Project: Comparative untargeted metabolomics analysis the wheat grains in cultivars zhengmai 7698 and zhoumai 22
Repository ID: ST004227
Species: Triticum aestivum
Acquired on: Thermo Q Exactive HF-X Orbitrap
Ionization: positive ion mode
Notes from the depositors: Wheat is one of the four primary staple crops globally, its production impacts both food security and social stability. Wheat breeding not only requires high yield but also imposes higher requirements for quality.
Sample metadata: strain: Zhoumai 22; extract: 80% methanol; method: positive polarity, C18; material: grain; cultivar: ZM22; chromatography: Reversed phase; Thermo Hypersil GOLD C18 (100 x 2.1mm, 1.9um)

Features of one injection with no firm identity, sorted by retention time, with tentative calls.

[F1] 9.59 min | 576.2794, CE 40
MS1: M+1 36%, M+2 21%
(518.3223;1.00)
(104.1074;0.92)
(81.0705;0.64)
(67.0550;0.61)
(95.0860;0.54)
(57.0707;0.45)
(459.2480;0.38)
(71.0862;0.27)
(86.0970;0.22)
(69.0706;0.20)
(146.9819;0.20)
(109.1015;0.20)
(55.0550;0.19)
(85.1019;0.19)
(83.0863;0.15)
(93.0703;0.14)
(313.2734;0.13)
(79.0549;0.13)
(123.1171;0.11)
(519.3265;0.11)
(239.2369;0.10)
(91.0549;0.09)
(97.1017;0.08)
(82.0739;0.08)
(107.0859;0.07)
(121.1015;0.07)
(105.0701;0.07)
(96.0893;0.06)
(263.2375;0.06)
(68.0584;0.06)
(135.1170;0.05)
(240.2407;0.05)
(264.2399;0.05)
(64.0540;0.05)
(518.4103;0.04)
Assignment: Small ions: 123.1171 C9H15+, 121.1015 C9H13+, 109.1015 C8H13+, 107.0859 C8H11+, 105.0701 C8H9+, 104.1074 C5H14NO+, 97.1017 C7H13+, 95.0860 C7H11+, 93.0703 C7H9+, 91.0549 C7H7+, 86.0970 C5H12N+, 85.1019 C6H13+, 83.0863 C6H11+, 81.0705 C6H9+, 79.0549 C6H7+, 71.0862 C5H11+, 69.0706 C5H9+, 67.0550 C5H7+, 55.0550 C4H7+.

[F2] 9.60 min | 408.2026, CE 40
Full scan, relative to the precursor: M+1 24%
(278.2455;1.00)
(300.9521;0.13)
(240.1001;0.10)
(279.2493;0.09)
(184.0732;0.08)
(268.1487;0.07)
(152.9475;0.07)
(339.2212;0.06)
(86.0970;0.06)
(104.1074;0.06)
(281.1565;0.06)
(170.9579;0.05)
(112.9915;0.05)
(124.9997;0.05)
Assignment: Small ions: 104.1074 C5H14NO+, 86.0970 C5H12N+.

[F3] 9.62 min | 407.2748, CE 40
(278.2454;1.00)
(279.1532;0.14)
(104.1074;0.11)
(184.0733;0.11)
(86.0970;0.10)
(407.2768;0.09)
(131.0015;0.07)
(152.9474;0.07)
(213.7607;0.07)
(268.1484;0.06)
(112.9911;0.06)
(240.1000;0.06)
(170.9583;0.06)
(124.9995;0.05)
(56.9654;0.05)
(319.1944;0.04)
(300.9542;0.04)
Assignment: Small ions: 104.1074 C5H14NO+, 86.0970 C5H12N+.

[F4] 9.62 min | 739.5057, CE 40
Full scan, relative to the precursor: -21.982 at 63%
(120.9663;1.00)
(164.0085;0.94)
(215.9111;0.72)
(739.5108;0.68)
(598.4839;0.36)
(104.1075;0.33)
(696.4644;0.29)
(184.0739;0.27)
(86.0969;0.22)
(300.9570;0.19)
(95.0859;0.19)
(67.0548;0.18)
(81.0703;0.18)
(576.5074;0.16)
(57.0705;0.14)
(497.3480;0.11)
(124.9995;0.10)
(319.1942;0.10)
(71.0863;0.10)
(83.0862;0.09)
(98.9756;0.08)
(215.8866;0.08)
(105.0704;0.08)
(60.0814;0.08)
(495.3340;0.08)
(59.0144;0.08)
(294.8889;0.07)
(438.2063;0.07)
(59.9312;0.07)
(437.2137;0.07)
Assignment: Tentative composition C39H74NNaO8P+. Likely class: Glycerophospholipids. What was isolated is the M+1 isotope of that ion. Estimated probability 0.81.

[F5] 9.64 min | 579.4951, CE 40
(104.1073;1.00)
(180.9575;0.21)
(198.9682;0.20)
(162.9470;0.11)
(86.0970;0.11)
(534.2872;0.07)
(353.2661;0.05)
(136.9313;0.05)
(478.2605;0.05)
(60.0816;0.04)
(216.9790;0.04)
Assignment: Small ions: 104.1073 C5H14NO+, 86.0970 C5H12N+.

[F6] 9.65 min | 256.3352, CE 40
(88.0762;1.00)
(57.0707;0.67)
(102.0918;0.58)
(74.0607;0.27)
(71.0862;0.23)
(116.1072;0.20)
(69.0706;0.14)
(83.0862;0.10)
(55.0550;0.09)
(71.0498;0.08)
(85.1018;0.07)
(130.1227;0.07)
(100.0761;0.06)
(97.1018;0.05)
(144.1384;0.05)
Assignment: No confident match or formula. The spectrum may be mixed.

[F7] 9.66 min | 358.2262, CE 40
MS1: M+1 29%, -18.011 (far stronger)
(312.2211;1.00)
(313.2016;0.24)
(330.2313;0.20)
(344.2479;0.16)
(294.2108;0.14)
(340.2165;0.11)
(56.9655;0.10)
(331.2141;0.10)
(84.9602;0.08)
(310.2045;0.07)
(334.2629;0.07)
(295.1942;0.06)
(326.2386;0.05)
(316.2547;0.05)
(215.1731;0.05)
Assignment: Losses from the precursor: H2O to 340.2165, CO to 330.2313, CH2O2 to 312.2211, CH2O2 + H2O to 294.2108.

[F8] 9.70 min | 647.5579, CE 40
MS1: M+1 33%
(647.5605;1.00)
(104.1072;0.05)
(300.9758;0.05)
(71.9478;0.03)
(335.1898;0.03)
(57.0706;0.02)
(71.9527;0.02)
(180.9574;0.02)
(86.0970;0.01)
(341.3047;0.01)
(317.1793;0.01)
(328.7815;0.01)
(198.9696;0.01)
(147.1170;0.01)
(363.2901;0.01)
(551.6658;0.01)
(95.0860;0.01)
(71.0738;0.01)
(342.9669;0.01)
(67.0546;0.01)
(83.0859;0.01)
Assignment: Small ions: 147.1170 C11H15+, 104.1072 C5H14NO+, 95.0860 C7H11+, 86.0970 C5H12N+, 83.0859 C6H11+, 67.0546 C5H7+, 57.0706 C4H9+.

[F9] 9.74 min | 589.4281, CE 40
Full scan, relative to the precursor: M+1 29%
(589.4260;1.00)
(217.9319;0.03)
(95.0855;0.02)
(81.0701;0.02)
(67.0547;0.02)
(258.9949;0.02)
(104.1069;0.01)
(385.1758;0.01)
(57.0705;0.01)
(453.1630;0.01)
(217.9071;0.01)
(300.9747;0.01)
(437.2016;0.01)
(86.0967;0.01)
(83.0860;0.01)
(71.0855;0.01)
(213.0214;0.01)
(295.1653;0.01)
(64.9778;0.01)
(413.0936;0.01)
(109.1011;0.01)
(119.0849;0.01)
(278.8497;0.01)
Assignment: Small ions: 109.1011 C8H13+, 104.1069 C5H14NO+, 95.0855 C7H11+, 86.0967 C5H12N+, 83.0860 C6H11+, 81.0701 C6H9+, 71.0855 C5H11+, 67.0547 C5H7+, 57.0705 C4H9+.

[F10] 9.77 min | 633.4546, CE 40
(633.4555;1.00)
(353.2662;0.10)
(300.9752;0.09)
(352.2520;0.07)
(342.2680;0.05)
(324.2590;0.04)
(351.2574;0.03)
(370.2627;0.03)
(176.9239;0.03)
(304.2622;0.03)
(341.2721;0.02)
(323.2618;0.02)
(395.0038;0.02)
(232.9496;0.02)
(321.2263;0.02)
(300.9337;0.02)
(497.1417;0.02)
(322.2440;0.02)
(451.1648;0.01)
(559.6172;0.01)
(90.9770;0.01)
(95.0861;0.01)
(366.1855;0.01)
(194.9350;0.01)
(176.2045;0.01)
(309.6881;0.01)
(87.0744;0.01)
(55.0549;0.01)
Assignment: Small ions: 95.0861 C7H11+, 55.0549 C4H7+. The spectrum may be mixed.

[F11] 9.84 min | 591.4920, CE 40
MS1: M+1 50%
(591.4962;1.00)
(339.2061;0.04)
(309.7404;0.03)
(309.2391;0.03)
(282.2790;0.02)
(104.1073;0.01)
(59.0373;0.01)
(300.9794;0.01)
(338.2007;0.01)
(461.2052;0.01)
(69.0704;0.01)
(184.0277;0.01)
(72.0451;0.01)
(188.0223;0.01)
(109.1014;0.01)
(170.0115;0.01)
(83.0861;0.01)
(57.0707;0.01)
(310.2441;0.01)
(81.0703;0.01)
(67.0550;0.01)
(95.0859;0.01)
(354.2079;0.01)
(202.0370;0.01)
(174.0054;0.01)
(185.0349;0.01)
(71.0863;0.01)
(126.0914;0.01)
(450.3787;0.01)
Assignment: Small ions: 126.0914 C7H12NO+, 109.1014 C8H13+, 104.1073 C5H14NO+, 95.0859 C7H11+, 83.0861 C6H11+, 81.0703 C6H9+, 72.0451 C3H6NO+, 71.0863 C5H11+, 69.0704 C5H9+, 67.0550 C5H7+.

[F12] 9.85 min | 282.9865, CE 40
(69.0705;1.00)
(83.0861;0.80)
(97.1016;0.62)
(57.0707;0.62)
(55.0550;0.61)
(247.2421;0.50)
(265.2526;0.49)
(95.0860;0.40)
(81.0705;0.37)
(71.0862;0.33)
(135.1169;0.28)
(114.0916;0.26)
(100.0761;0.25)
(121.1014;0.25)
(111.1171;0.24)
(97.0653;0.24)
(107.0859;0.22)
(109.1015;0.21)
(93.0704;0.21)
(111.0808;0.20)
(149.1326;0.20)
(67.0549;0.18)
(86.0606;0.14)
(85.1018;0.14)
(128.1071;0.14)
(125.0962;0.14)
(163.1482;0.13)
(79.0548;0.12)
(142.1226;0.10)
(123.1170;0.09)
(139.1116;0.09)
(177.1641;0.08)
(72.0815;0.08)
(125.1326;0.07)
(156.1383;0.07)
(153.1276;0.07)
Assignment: Small ions: 81.0705 C6H9+, 79.0548 C6H7+, 72.0815 C4H10N+, 71.0862 C5H11+, 69.0705 C5H9+, 67.0549 C5H7+. The spectrum may be mixed.

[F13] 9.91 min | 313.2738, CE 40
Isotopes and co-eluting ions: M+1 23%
(313.2737;1.00) precursor
(57.0707;0.27) C4H9+
(71.0862;0.18) C5H11+
(95.0860;0.10) C7H11+
(57.0343;0.09) C3H5O+
(85.1018;0.09) C6H13+
(81.0705;0.06) C6H9+
(109.1016;0.05) C8H13+
(83.0862;0.05) C6H11+
(67.0549;0.05) C5H7+
(69.0706;0.04) C5H9+
(55.0550;0.03) C4H7+
(97.1018;0.03) C7H13+
(257.2477;0.03) C16H33O2+ loss of C3H4O
(300.9577;0.03)
(239.2374;0.02) C16H31O+ loss of C3H6O2
(123.1172;0.02) C9H15+ loss of C10H22O3
Assignment: Tentatively the lipid MG 16:0 (C19H38O4, [M+H-H2O]+). Estimated probability 0.62.

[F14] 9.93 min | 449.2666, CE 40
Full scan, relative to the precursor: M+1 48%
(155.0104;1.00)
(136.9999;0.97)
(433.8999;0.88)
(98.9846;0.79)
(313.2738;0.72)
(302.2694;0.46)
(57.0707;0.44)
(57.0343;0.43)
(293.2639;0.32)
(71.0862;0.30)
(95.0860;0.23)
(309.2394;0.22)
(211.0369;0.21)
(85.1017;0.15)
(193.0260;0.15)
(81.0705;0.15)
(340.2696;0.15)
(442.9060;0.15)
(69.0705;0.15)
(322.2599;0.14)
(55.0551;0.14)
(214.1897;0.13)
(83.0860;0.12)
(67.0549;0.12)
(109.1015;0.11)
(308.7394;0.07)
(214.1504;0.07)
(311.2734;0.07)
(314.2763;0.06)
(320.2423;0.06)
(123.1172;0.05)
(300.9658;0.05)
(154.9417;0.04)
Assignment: Small ions: 109.1015 C8H13+, 95.0860 C7H11+, 85.1017 C6H13+, 83.0860 C6H11+, 81.0705 C6H9+, 71.0862 C5H11+, 69.0705 C5H9+, 67.0549 C5H7+.

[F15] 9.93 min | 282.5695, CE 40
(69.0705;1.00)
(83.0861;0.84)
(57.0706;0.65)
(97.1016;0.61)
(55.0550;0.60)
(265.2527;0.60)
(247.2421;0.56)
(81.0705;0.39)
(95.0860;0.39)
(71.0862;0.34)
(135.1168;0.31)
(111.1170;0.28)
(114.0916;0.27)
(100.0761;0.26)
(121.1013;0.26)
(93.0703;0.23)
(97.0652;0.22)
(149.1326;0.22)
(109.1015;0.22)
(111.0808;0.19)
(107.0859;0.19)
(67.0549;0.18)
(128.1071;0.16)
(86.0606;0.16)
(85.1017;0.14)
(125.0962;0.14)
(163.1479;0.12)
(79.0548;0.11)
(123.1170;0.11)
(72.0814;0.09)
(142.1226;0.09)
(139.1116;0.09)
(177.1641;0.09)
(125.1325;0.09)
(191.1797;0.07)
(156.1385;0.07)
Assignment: Small ions: 81.0705 C6H9+, 79.0548 C6H7+, 72.0814 C4H10N+, 71.0862 C5H11+, 69.0705 C5H9+, 67.0549 C5H7+, 57.0706 C4H9+. The spectrum may be mixed.

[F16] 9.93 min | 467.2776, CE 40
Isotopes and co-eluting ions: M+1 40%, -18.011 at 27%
(313.2738;1.00) C19H37O3+ loss of C3H7O5P
(326.2573;0.49)
(155.0105;0.45) C3H8O5P+
(98.9846;0.29) H4O4P+
(57.0707;0.28) C4H9+
(325.7557;0.19)
(71.0862;0.18) C5H11+
(449.2649;0.17)
(95.0860;0.14) C7H11+
(149.0121;0.11)
(131.0018;0.11)
(326.7581;0.10)
(81.0706;0.10) C6H9+
(51.9248;0.09)
(51.9215;0.08)
(85.1018;0.08) C6H13+
(67.0549;0.08) C5H7+
(109.1015;0.08) C8H13+
(314.2780;0.08)
(64.9783;0.07)
(262.9230;0.07)
(313.2043;0.07)
(56.9656;0.07)
(338.2371;0.06)
(57.0343;0.06) C3H5O+
(83.0860;0.06) C6H11+
(69.0706;0.06) C5H9+
(97.1012;0.05) C7H13+
(393.2399;0.05) C19H38O6P+ loss of C3H6O2
(435.3222;0.05)
(150.0650;0.04)
(55.0548;0.04) C4H7+
(229.0474;0.04) C6H14O7P+
Assignment: Tentative composition C22H44O8P+. Estimated probability 0.68.
